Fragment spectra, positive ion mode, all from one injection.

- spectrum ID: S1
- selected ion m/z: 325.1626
81.034:0.02 <C5H5O+>
81.070:0.02 <C6H9+>
95.086:0.01 <C7H11+>
95.857:0.01
96.996:0.01
97.029:0.01 <C5H5O2+>
97.065:0.02 <C6H9O+>
98.060:0.02
104.992:0.01
107.049:0.01 <C7H7O+>
112.076:0.01
121.065:0.01 <C8H9O+>
121.101:0.01 <C9H13+>
123.042:0.05 <C5H8NaO2+>
123.081:0.02 <C8H11O+>
123.116:0.01 <C9H15+>
135.045:0.04 <C8H7O2+ loss of C7H19NaO4>
135.081:0.01 <C9H11O+ loss of C6H15NaO5>
139.037:0.03 <C5H8NaO3+ loss of C10H18O3>
145.028:0.02 <C9H5O2+ loss of C6H21NaO4>
163.039:0.18 <C9H7O3+ loss of C6H19NaO3>
163.074:0.03 <C8H12NaO2+ loss of C7H14O4>
185.079:0.01 <C7H14NaO4+ loss of C8H12O2>
193.084:0.01 <C9H14NaO3+ loss of C6H12O3>
197.079:0.07 <C8H14NaO4+ loss of C7H12O2>
211.095:0.02 <C9H16NaO4+ loss of C6H10O2>
237.110:0.02 <C11H18NaO4+ loss of C4H8O2>
265.140:0.02 <C13H22NaO4+ loss of C2H4O2>
267.119:0.02
307.154:0.05 <C15H24NaO5+ loss of H2O>
308.332:0.07
321.054:0.01
325.163:1.00 <C15H26NaO6+ precursor>
Annotation: Likely formula C15H26O6 ([M+Na]+, ion C15H26NaO6+). (p = 0.72). Eluted at 9.2 min.

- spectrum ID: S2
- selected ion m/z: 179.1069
79.055:0.04 <C6H7+ loss of C5H8O2>
81.070:0.14 <C6H9+ loss of C5H6O2>
91.054:0.42 <C7H7+ loss of C4H8O2>
92.058:0.37
93.070:0.14 <C7H9+ loss of C4H6O2>
95.049:0.17 <C6H7O+ loss of C5H8O>
95.086:0.15 <C7H11+ loss of C4H4O2>
105.070:0.47 <C8H9+ loss of C3H6O2>
107.086:0.23 <C8H11+ loss of C3H4O2>
109.065:0.10 <C7H9O+ loss of C4H6O>
109.101:0.11 <C8H13+ loss of C3H2O2>
119.049:0.40 <C8H7O+ loss of C3H8O>
119.086:0.21 <C9H11+ loss of C2H4O2>
120.053:0.63
121.065:0.15 <C8H9O+ loss of C3H6O>
121.101:0.09 <C9H13+ loss of C2H2O2>
123.044:0.10 <C7H7O2+ loss of C4H8>
123.081:0.11 <C8H11O+ loss of C3H4O>
123.117:0.04 <C9H15+ loss of C2O2>
128.951:0.04
132.959:0.07
133.065:0.29 <C9H9O+ loss of C2H6O>
133.101:0.63 <C10H13+ loss of CH2O2>
134.060:0.04
137.060:0.15 <C8H9O2+ loss of C3H6>
137.096:0.72 <C9H13O+ loss of C2H2O>
146.961:0.04
147.044:0.23
151.059:0.08
151.075:0.10 <C9H11O2+ loss of C2H4>
151.111:0.05 <C10H15O+ loss of CO>
155.975:0.09
161.060:0.25
161.097:0.35 <C11H13O+ loss of H2O>
161.133:0.04
179.107:1.00 <C11H15O2+ precursor>
Annotation: Likely formula C11H14O2 ([M+H]+, ion C11H15O2+). (p = 0.74). Eluted at 9.2 min.
Possible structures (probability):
- Loliolide, CC1(C)CC(O)CC2(C)OC(=O)C=C12 as [M+H-H2O]+ 0.19
- 4a,7-dimethyl-6,8a-dihydro-5H-chromen-2-one, CC1=CC2OC(=O)C=CC2(C)CC1 as [M+H]+ 0.04
- not listed 0.77

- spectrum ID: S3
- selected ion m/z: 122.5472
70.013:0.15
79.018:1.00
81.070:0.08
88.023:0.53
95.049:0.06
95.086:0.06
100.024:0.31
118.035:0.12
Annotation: No confident match or formula. Eluted at 9.2 min.

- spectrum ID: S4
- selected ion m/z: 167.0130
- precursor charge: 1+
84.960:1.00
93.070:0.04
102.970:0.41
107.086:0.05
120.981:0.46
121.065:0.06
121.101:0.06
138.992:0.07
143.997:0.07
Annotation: Likely inorganic or metal-containing ion. (p = 0.80). Eluted at 9.3 min.

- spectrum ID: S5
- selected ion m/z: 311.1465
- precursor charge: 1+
79.055:0.03 <C6H7+>
81.070:0.06 <C6H9+>
93.070:0.05 <C7H9+>
95.086:0.03 <C7H11+>
107.086:0.04 <C8H11+>
109.065:0.03 <C7H9O+>
109.102:0.04 <C8H13+>
111.044:0.04 <C6H7O2+>
113.851:0.03
121.064:0.04
123.042:0.59 <C5H8NaO2+ loss of C9H16O4>
123.081:0.12 <C8H11O+ loss of C6H13NaO5>
123.118:0.03 <C9H15+ loss of C5H9NaO6>
125.855:0.03
137.058:0.17 <C6H10NaO2+ loss of C8H14O4>
141.018:0.07 <C6H5O4+ loss of C8H19NaO2>
144.138:0.03
163.073:0.11 <C8H12NaO2+ loss of C6H12O4>
177.090:0.03 <C9H14NaO2+ loss of C5H10O4>
178.986:0.04
181.085:0.11 <C8H14NaO3+ loss of C6H10O3>
193.084:0.05 <C9H14NaO3+ loss of C5H10O3>
195.099:0.26 <C9H16NaO3+ loss of C5H8O3>
201.910:0.03
209.115:0.03 <C10H18NaO3+ loss of C4H6O3>
221.116:0.16 <C11H18NaO3+ loss of C3H6O3>
222.976:0.04
223.094:0.06 <C10H16NaO4+ loss of C4H8O2>
235.130:0.04 <C12H20NaO3+ loss of C2H4O3>
237.110:0.48 <C11H18NaO4+ loss of C3H6O2>
251.127:0.04 <C12H20NaO4+ loss of C2H4O2>
252.133:0.03
253.106:0.05 <C11H18NaO5+ loss of C3H6O>
253.142:0.14 <C12H22NaO4+ loss of C2H2O2>
264.987:0.14
311.146:1.00 <C14H24NaO6+ precursor>
Annotation: Likely formula C14H24O6 ([M+Na]+, ion C14H24NaO6+). (p = 0.74). Eluted at 9.3 min.

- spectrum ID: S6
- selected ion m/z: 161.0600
91.054:0.04 <C7H7+ loss of C3H2O2>
105.070:0.09 <C8H9+ loss of C2O2>
115.054:0.55 <C9H7+ loss of CH2O2>
117.070:0.34 <C9H9+ loss of CO2>
133.065:0.18 <C9H9O+ loss of CO>
133.101:0.05
143.049:1.00 <C10H7O+ loss of H2O>
161.060:0.54 <C10H9O2+ precursor>
Annotation: Likely formula C10H8O2 ([M+H]+, ion C10H9O2+). (p = 0.88). Eluted at 9.3 min.

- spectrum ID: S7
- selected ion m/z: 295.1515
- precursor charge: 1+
93.070:0.03 <C7H9+>
95.086:0.03 <C7H11+>
96.995:0.02
97.065:0.09 <C6H9O+ loss of C8H15NaO4>
99.045:0.02 <C5H7O2+ loss of C9H17NaO3>
105.070:0.02 <C8H9+ loss of C6H15NaO5>
109.101:0.07 <C8H13+ loss of C6H11NaO5>
121.102:0.03 <C9H13+ loss of C5H11NaO5>
123.042:0.45 <C5H8NaO2+ loss of C9H16O3>
123.081:0.02 <C8H11O+ loss of C6H13NaO4>
137.057:0.03 <C6H10NaO2+ loss of C8H14O3>
155.106:0.12 <C9H15O2+ loss of C5H9NaO3>
161.095:0.02 <C9H14NaO+ loss of C5H10O4>
177.089:0.03 <C9H14NaO2+ loss of C5H10O3>
179.069:0.04 <C8H12NaO3+ loss of C6H12O2>
181.084:0.27 <C8H14NaO3+ loss of C6H10O2>
195.100:0.07 <C9H16NaO3+ loss of C5H8O2>
207.100:0.11 <C10H16NaO3+ loss of C4H8O2>
221.115:0.02 <C11H18NaO3+ loss of C3H6O2>
235.131:0.43 <C12H20NaO3+ loss of C2H4O2>
237.110:0.17 <C11H18NaO4+ loss of C3H6O>
249.055:0.02
295.152:1.00 <C14H24NaO5+ precursor>
Annotation: Likely formula C14H24O5 ([M+Na]+, ion C14H24NaO5+). (p = 0.73). Eluted at 9.3 min.

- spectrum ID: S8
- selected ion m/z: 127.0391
71.049:0.10 <C4H7O+ loss of C2O2>
79.055:0.03
81.034:0.18 <C5H5O+ loss of CH2O2>
81.070:0.10
83.008:0.01
83.013:0.02 <C4H3O2+ loss of C2H4O>
83.049:0.04 <C5H7O+ loss of CO2>
84.045:0.02
84.081:0.01
84.960:0.10
85.029:0.04 <C4H5O2+ loss of C2H2O>
85.065:0.01
85.963:0.04
97.028:0.01 <C5H5O2+ loss of CH2O>
98.984:0.03
99.044:0.15 <C5H7O2+ loss of CO>
102.970:0.03
103.974:0.01
109.029:0.20 <C6H5O2+ loss of H2O>
109.065:0.05
109.102:0.01
110.024:0.06
116.972:0.04
120.981:0.05
121.984:0.02
127.039:1.00 <C6H7O3+ precursor>
Annotation: The ion is C6H7O3+. This scan alone may not settle the call. (p = 0.97). Eluted at 9.3 min.

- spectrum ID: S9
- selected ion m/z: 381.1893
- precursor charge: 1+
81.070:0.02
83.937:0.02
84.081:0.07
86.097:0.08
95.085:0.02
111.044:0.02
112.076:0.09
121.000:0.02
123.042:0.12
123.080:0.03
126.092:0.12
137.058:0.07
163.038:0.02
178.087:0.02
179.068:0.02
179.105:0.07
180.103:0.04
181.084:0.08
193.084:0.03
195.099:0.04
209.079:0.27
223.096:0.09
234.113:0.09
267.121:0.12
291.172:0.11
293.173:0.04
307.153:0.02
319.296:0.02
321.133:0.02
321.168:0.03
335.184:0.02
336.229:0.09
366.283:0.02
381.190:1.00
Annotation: Losses from the precursor: C2H4O2 to 321.168. Low-mass fragments fit 112.076 C6H10NO+, 95.085 C7H11+, 86.097 C5H12N+, 84.081 C5H10N+, 81.070 C6H9+. Eluted at 9.3 min.

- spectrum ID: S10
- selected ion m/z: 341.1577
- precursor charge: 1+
79.054:0.03 <C6H7+>
95.085:0.04 <C7H11+>
97.065:0.05 <C6H9O+>
101.060:0.03 <C5H9O2+>
109.065:0.03 <C7H9O+>
119.085:0.03
121.062:0.03 <C6H10NaO+>
121.102:0.03 <C9H13+>
123.042:0.17 <C5H8NaO2+>
123.080:0.05 <C8H11O+>
135.081:0.03 <C9H11O+>
137.058:0.06 <C6H10NaO2+>
179.069:0.03 <C8H12NaO3+ loss of C7H14O4>
181.084:0.10 <C8H14NaO3+ loss of C7H12O4>
183.063:0.17 <C7H12NaO4+ loss of C8H14O3>
193.084:0.13 <C9H14NaO3+ loss of C6H12O4>
197.079:0.17 <C8H14NaO4+ loss of C7H12O3>
209.079:0.29 <C9H14NaO4+ loss of C6H12O3>
211.094:0.03 <C9H16NaO4+ loss of C6H10O3>
253.030:0.03
253.141:0.11 <C12H22NaO4+ loss of C3H4O3>
267.121:0.05 <C12H20NaO5+ loss of C3H6O2>
323.147:0.04 <C15H24NaO6+ loss of H2O>
341.158:1.00 <C15H26NaO7+ precursor>
Annotation: Ion formula probably C15H26NaO7+. (p = 0.60). Eluted at 9.4 min.

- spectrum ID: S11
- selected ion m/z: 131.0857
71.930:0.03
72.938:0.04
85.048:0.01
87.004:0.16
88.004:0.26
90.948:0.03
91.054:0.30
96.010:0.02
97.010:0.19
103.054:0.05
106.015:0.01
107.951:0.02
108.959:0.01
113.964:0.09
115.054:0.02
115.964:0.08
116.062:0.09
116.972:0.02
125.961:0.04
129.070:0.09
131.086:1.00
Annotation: Ion formula probably C10H11+. Eluted at 9.4 min.

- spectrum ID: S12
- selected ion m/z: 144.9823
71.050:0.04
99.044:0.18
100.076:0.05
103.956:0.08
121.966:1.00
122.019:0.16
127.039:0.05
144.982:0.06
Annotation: Likely inorganic or metal-containing ion. (p = 0.80). Eluted at 9.4 min.

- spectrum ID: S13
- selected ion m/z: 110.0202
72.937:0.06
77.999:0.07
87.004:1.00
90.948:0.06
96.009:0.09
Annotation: Reads as magnesium adduct ion (MgC2H4N3O+). (p = 0.92). Eluted at 9.5 min.

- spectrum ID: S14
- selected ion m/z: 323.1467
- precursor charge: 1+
81.070:0.02 <C6H9+>
93.070:0.01 <C7H9+>
95.049:0.01 <C6H7O+>
95.086:0.01 <C7H11+>
97.065:0.02 <C6H9O+>
105.071:0.01 <C8H9+>
107.086:0.02 <C8H11+>
109.065:0.01 <C7H9O+>
117.069:0.01 <C9H9+>
121.063:0.02 <C6H10NaO+>
121.101:0.01 <C9H13+>
123.042:0.11 <C5H8NaO2+>
123.080:0.02 <C8H11O+>
133.102:0.01 <C10H13+ loss of C5H11NaO6>
137.058:0.04 <C6H10NaO2+ loss of C9H14O4>
137.097:0.01 <C9H13O+ loss of C6H11NaO5>
153.092:0.01 <C9H13O2+ loss of C6H11NaO4>
165.053:0.02 <C7H10NaO3+ loss of C8H14O3>
177.090:0.01 <C9H14NaO2+ loss of C6H10O4>
193.084:0.02 <C9H14NaO3+ loss of C6H10O3>
209.079:0.26 <C9H14NaO4+ loss of C6H10O2>
223.094:0.02 <C10H16NaO4+ loss of C5H8O2>
230.931:0.01
235.131:0.05 <C12H20NaO3+ loss of C3H4O3>
259.085:0.01
265.105:0.05 <C12H18NaO5+ loss of C3H6O>
277.143:0.01 <C14H22NaO4+ loss of CH2O2>
277.214:0.01
291.103:0.01
291.195:0.01
295.062:0.01
305.138:0.02
305.172:0.02
323.147:1.00 <C15H24NaO6+ precursor>
Annotation: Likely formula C15H24O6 ([M+Na]+, ion C15H24NaO6+). (p = 0.78). Eluted at 9.5 min.

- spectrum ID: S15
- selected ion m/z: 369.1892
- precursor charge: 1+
91.055:0.11 <C7H7+>
119.049:0.22 <C8H7O+>
123.042:0.29 <C5H8NaO2+>
137.058:0.07 <C6H10NaO2+>
147.044:0.30 <C9H7O2+>
163.039:0.07 <C9H7O3+>
175.039:0.54 <C10H7O3+ loss of C7H23NaO4>
181.084:0.17 <C8H14NaO3+ loss of C9H16O4>
197.079:0.14 <C8H14NaO4+ loss of C9H16O3>
207.066:1.00
209.079:0.08 <C9H14NaO4+ loss of C8H16O3>
223.095:0.04 <C10H16NaO4+ loss of C7H14O3>
237.110:0.07 <C11H18NaO4+ loss of C6H12O3>
255.122:0.04 <C11H20NaO5+ loss of C6H10O2>
295.151:0.13 <C14H24NaO5+ loss of C3H6O2>
309.167:0.07 <C15H26NaO5+ loss of C2H4O2>
369.189:0.52 <C17H30NaO7+ precursor>
Annotation: Likely formula C17H30O7 ([M+Na]+, ion C17H30NaO7+). This scan alone may not settle the call. (p = 0.73). Eluted at 9.5 min.

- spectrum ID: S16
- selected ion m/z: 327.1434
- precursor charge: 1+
81.070:0.29 <C6H9+>
83.049:0.24 <C5H7O+>
83.086:0.14 <C6H11+>
91.054:0.13 <C7H7+>
93.070:0.79 <C7H9+>
95.086:0.53 <C7H11+>
97.065:0.12 <C6H9O+>
107.086:0.16 <C8H11+>
109.101:0.15 <C8H13+>
111.080:0.20 <C7H11O+>
121.065:0.27 <C8H9O+>
121.102:0.17 <C9H13+>
123.042:0.24
129.054:0.08 <C6H9O3+ loss of C10H14O4>
133.102:0.14 <C10H13+ loss of C6H10O7>
135.117:0.31 <C10H15+ loss of C6H8O7>
137.057:0.25
139.037:0.21
139.075:0.36 <C8H11O2+ loss of C8H12O5>
149.060:0.12 <C9H9O2+ loss of C7H14O5>
149.133:0.14 <C11H17+ loss of C5H6O7>
151.112:0.24 <C10H15O+ loss of C6H8O6>
157.086:0.12 <C8H13O3+ loss of C8H10O4>
159.117:0.18 <C12H15+ loss of C4H8O7>
165.019:0.13 <C8H5O4+ loss of C8H18O3>
177.128:0.35 <C12H17O+ loss of C4H6O6>
183.029:0.17 <C8H7O5+ loss of C8H16O2>
195.138:0.62 <C12H19O2+ loss of C4H4O5>
205.123:0.16 <C13H17O2+ loss of C3H6O5>
223.133:0.24 <C13H19O3+ loss of C3H4O4>
241.144:1.00 <C13H21O4+ loss of C3H2O3>
253.106:0.15
299.055:0.81
309.132:0.42 <C16H21O6+ loss of H2O>
310.347:0.30
327.143:0.69 <C16H23O7+ precursor>
Annotation: Ion formula probably C16H23O7+. (p = 0.78). Eluted at 9.5 min.

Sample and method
Mass spectrometer: Q Exactive
Run type: blank
Method: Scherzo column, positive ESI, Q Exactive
Dataset: Tomato Endophyte Positive Mode
